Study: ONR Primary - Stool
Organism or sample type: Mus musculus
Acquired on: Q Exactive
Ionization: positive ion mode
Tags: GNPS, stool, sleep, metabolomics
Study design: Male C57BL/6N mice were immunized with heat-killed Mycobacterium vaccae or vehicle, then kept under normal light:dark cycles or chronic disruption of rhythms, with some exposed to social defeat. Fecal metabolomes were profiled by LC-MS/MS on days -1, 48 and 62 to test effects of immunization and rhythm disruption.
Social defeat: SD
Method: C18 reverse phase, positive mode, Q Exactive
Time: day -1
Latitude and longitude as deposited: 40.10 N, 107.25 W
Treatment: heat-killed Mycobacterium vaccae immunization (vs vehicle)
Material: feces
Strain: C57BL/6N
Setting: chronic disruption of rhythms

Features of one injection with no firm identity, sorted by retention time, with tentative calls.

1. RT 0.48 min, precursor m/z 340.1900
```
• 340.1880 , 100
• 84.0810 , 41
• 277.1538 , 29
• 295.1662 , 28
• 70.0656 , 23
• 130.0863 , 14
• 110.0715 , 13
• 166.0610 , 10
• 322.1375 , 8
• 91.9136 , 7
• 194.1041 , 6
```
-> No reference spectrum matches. Formula: undetermined. Low-mass fragments fit 130.0863 C6H12NO2+, 110.0715 C5H8N3+, 84.0810 C5H10N+, 70.0656 C4H8N+. Commonly read as 110.0715 (histidine immonium), 84.0810 (lysine or pipecolate immonium), 70.0656 (proline immonium), though other structures fit.

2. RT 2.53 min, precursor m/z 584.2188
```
• 138.0551 , 100 C7H8NO2+
• 204.0866 , 47 C8H14NO5+
• 168.0658 , 32 C8H10NO3+
• 127.0387 , 24 C6H7O3+
• 126.0546 , 19 C6H8NO2+
• 109.0282 , 13 C6H5O2+
• 85.0284 , 13 C4H5O2+
• 171.0647 , 9 C8H11O4+
• 196.1376 , 6
• 55.0571 , 5
• 62.9806 , 5
• 53.9746 , 5
• 72.0362 , 4
• 60.9523 , 4
```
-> Ion formula probably C23H38NO16+. Class: Organooxygen compounds. Confidence 0.76.

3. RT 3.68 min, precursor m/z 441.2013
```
• 177.0544 , 100 C10H9O3+
• 265.1542 , 27 C14H21N2O3+
• 145.0284 , 23 C9H5O2+
• 272.3027 , 6
• 91.9110 , 6
• 421.8859 , 5
• 358.7952 , 5
• 86.9755 , 5
• 68.9208 , 5
• 93.8584 , 5
• 63.9006 , 5
• 58.0682 , 4
```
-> Tentatively Diferuloyl putrescine, COc1cc(C=CC(=O)NCCCCNC(=O)C=Cc2ccc(O)c(OC)c2)ccc1O (C24H28N2O6, [M+H]+). Class: Cinnamic acids and derivatives. A better scan would help confirm this. Confidence 0.53.
Chance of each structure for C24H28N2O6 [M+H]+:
- 53% Diferuloyl putrescine, COc1cc(C=CC(=O)NCCCCNC(=O)C=Cc2ccc(O)c(OC)c2)ccc1O
- 4% COc1cc(C=CC(=O)N(CCCCN)C(=O)C=Cc2ccc(O)c(OC)c2)ccc1O
- 43% not listed

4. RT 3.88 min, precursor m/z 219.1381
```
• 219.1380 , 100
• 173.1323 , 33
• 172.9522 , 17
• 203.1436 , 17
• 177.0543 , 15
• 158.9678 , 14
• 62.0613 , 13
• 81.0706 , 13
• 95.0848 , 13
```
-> Ion formula probably C14H19O2+.

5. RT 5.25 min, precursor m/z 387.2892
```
• 369.2802 , 100 C25H37O2+ (loss of H2O)
• 387.2893 , 50 C25H39O3+ precursor
• 159.1173 , 48 C12H15+
• 161.1325 , 45 C12H17+
• 147.1169 , 38 C11H15+
• 115.0753 , 30 C6H11O2+
• 133.1011 , 30 C10H13+
• 173.1332 , 28 C13H17+
• 81.0700 , 27 C6H9+
• 352.3214 , 25
• 337.2539 , 24 C24H33O+ (loss of CH6O2)
• 145.1012 , 24 C11H13+
• 149.1328 , 24 C11H17+
• 135.1168 , 23 C10H15+
```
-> Likely COC(=O)CCC(C)C1CCC2C3C(O)C(O)C4CC(O)CCC4(C)C3CCC12C or a close isomer (C25H42O5, [M+H-2H2O]+). Class: Steroids and steroid derivatives. Confidence 0.83.
Chance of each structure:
- 23% COC(=O)CCC(C)C1CCC2C3C(O)C(O)C4CC(O)CCC4(C)C3CCC12C as [M+H-2H2O]+
- 8% COC(=O)CCC(C)C1CCC2C3C(O)CC4(O)CC(O)CCC4(C)C3CCC12C as [M+H-2H2O]+
- 4% COC(=O)CCC(C)C1CCC2C3CC(=O)C4CC(O)CCC4(C)C3CCC12C as [M+H-H2O]+
- 65% not listed

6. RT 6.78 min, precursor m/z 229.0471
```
• 155.0103 , 100 C3H8O5P+ (loss of C3H6O2)
• 98.9841 , 35 H4O4P+
• 131.0114 , 5 CH8O5P+ (loss of C5H6O2)
```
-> Ion C6H14O7P+, likely [M+H]+ of C6H13O7P; structure open. Confidence 0.79.
Chance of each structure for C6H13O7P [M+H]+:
- 11% O=P1(OC(CO)CO)OCC(O)CO1
- 7% O=P1(OCC(O)CO)OCC(O)CO1
- 82% not listed
